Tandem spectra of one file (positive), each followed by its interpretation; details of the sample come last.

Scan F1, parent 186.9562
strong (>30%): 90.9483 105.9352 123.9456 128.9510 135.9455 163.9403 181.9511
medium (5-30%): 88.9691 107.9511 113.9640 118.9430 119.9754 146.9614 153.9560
Likely inorganic or metal-containing ion. Confidence 0.80. tR 79 s.

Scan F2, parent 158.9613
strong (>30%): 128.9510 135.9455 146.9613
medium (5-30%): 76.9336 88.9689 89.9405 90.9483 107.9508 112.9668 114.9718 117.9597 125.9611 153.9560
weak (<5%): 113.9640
Likely inorganic or metal-containing ion. Confidence 0.80. tR 91 s.

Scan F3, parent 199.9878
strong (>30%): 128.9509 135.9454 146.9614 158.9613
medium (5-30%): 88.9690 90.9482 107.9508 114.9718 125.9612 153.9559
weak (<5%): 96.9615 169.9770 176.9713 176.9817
Likely inorganic or metal-containing ion. Confidence 0.80. tR 98 s.

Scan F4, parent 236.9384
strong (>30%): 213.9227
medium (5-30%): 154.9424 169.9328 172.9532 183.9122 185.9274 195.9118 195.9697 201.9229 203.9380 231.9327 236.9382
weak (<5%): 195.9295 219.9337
Likely inorganic or metal-containing ion. Confidence 0.80. tR 98 s.

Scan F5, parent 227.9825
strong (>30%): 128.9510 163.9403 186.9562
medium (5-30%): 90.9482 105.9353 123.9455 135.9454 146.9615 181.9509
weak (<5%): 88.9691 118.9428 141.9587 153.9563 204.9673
Likely inorganic or metal-containing ion. Confidence 0.80. tR 100 s.

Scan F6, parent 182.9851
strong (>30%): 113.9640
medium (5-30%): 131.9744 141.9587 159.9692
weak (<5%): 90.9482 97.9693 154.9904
Likely inorganic or metal-containing ion. Confidence 0.80. tR 115 s.

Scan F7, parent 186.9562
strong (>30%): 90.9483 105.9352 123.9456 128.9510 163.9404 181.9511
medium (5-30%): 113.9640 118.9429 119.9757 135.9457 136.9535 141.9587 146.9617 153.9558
Likely inorganic or metal-containing ion. Confidence 0.80. tR 121 s.

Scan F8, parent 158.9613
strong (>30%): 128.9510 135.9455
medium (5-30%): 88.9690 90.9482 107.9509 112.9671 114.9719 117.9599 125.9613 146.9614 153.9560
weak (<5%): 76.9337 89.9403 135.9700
Likely inorganic or metal-containing ion. Confidence 0.80. tR 122 s.

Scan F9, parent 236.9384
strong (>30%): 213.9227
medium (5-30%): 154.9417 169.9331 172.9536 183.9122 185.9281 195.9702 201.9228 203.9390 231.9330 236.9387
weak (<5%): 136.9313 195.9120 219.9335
Likely inorganic or metal-containing ion. Confidence 0.80. tR 132 s.

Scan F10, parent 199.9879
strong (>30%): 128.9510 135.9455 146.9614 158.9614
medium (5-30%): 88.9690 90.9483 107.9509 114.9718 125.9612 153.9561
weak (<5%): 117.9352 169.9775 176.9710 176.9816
Likely inorganic or metal-containing ion. Confidence 0.80. tR 138 s.

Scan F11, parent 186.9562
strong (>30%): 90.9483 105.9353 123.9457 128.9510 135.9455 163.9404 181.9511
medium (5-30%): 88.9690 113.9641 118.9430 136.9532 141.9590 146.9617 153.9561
Likely inorganic or metal-containing ion. Confidence 0.80. tR 142 s.

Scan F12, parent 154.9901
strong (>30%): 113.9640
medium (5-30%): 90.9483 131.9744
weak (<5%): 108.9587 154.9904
Likely inorganic or metal-containing ion. Confidence 0.80. tR 147 s.

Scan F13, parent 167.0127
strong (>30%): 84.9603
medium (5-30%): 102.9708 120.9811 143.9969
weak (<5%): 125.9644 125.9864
Likely inorganic or metal-containing ion. Confidence 0.80. tR 149 s.

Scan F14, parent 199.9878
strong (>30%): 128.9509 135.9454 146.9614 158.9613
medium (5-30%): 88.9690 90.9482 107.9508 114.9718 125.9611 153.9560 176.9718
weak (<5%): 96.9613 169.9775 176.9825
Likely inorganic or metal-containing ion. Confidence 0.80. tR 160 s.

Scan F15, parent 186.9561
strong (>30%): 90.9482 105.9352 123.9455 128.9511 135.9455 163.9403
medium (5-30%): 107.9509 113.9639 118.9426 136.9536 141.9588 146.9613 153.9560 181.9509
Likely inorganic or metal-containing ion. Confidence 0.80. tR 162 s.

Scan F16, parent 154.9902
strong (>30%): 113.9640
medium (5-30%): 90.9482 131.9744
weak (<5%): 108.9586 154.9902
Likely inorganic or metal-containing ion. Confidence 0.80. tR 174 s.

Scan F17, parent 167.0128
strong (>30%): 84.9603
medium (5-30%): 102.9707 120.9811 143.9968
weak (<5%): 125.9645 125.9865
Likely inorganic or metal-containing ion. Confidence 0.80. tR 175 s.

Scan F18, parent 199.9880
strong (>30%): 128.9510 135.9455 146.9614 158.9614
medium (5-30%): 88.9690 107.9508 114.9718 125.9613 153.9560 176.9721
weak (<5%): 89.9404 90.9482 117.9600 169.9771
Likely inorganic or metal-containing ion. Confidence 0.80. tR 193 s.

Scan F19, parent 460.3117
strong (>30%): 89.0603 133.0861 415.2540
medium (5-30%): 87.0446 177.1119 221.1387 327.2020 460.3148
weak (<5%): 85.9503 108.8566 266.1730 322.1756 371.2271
Tentatively PEG-10EO, CCOCCOCCOCCOCCOCCOCCOCCOCCOCCO (C20H42O10, [M+NH4]+). Likely class: Organooxygen compounds. Confidence 0.54. tR 197 s.
Candidates for C20H42O10 [M+NH4]+, with the chance of each: PEG-10EO, CCOCCOCCOCCOCCOCCOCCOCCOCCOCCO (54%); none of these (46%)
Peak assignments: 460.3148 C20H46NO10+ (precursor); 415.2540 C18H39O10+; 371.2271 C16H35O9+; 327.2020 C14H31O8+; 221.1387 C10H21O5+; 177.1119 C8H17O4+; 133.0861 C6H13O3+; 89.0603 C4H9O2+; 87.0446 C4H7O2+

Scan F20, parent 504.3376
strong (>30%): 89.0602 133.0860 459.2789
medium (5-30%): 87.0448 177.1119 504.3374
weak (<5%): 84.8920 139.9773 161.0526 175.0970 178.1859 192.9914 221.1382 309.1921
Tentatively CCOCCOCCOCCOCCOCCOCCOCCOCCOCCOCCO (C22H46O11, [M+NH4]+). Likely class: Organooxygen compounds. Confidence 0.64. tR 204 s.
Candidates for C22H46O11 [M+NH4]+, with the chance of each: CCOCCOCCOCCOCCOCCOCCOCCOCCOCCOCCO (64%); OCCOCCOCCOCCOCCCCOCCOCCOCCOCCOCCO (3%); none of these (33%)
Peak assignments: 504.3374 C22H50NO11+ (precursor); 221.1382 C10H21O5+; 177.1119 C8H17O4+; 175.0970 C8H15O4+; 133.0860 C6H13O3+; 89.0602 C4H9O2+; 87.0448 C4H7O2+

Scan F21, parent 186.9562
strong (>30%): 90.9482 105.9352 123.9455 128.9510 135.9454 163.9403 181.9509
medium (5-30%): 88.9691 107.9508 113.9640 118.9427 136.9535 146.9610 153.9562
Likely inorganic or metal-containing ion. Confidence 0.80. tR 204 s.

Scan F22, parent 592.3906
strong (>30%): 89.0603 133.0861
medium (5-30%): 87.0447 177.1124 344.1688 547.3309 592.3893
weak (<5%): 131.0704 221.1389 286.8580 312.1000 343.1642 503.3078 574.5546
Ion C26H58NO13+, likely [M+NH4]+ of C26H54O13; structure open. Confidence 0.76. tR 214 s.
Candidates for C26H54O13 [M+NH4]+, with the chance of each: CCOCCOCCOCCOCCOCCOCCOCCOCCOCCOCCOCCOCCO (43%); OCCOCCOCCOCCOCCOCCCCOCCOCCOCCOCCOCCOCCO (5%); none of these (52%)
Peak assignments: 592.3893 C26H58NO13+ (precursor); 177.1124 C8H17O4+; 133.0861 C6H13O3+; 89.0603 C4H9O2+; 87.0447 C4H7O2+

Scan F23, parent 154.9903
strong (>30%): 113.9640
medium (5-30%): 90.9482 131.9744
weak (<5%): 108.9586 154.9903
Likely inorganic or metal-containing ion. Confidence 0.65. tR 217 s.

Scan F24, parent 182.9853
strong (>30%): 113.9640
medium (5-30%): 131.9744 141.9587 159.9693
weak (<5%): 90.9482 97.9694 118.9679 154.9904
Likely inorganic or metal-containing ion. Confidence 0.80. tR 228 s.

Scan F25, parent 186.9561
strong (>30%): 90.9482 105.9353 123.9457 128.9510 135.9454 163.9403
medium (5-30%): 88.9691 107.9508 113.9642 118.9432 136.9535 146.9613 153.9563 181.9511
Likely inorganic or metal-containing ion. Confidence 0.80. tR 238 s.

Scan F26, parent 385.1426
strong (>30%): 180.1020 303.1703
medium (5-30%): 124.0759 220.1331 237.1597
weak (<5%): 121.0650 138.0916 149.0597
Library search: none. Tentative formulas, best first: C17H25N2O6S+ 0.73. If right, neutral C17H24N2O6S, [M+H]+. Assuming C17H25N2O6S+: main product ions: 303.1703 C17H23N2O3+, 237.1597 C13H21N2O2+, 220.1331 C13H18NO2+, 180.1020 C10H14NO2+, 124.0759 C7H10NO+. tR 240 s.

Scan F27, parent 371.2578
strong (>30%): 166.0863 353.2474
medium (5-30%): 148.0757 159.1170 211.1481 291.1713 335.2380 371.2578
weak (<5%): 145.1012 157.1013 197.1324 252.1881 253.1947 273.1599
Ion C24H35O3+, likely [M+H-2H2O]+ of C24H38O5; structure open. Much of the strong signal is not assigned to this ion. tR 241 s.

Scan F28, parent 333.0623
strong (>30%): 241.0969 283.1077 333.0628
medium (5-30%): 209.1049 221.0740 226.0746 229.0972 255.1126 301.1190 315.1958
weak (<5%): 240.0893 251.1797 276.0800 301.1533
The ion is C12H14N4NaO4S+. This ion alone may not settle the call. tR 241 s.

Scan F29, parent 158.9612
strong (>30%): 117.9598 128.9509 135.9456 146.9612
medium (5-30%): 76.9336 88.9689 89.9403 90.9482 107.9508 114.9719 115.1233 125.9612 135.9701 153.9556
Likely inorganic or metal-containing ion. Confidence 0.80. tR 242 s.

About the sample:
Species: Mus musculus
Mass spectrometer: Q Exactive
Study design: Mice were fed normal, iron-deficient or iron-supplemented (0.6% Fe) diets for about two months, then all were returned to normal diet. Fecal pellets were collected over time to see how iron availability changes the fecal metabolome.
Treatment: iron-deficient diet
Material: feces
Extract: methanol-water (4:1)
Diet phase: returned to normal diet
Time: day 75
Health: healthy
Method: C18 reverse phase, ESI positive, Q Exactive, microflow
Data set: 09182020 Mouse diet study microflow
